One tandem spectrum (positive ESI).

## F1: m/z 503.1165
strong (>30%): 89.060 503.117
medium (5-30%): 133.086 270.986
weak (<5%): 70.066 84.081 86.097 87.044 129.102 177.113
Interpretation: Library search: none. Tentative formulas, best first: C18H24N4O11P+ (score 0.42, explains 95%). Fragments with one fitting formula: 129.102 C6H13N2O+, 89.060 C4H9O2+, 87.044 C4H7O2+, 86.097 C5H12N+, 84.081 C5H10N+, 70.066 C4H8N+. Eluted at 1.0 min.

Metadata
Source given for the study: environmental samples
Acquired on: Q Exactive
Study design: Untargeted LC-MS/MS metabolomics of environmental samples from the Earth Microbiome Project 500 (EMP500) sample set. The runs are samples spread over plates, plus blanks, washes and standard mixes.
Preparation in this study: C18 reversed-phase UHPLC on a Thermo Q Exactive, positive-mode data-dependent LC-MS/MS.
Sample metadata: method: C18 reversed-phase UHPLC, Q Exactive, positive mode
Dataset: EMP 500 Metabolomics
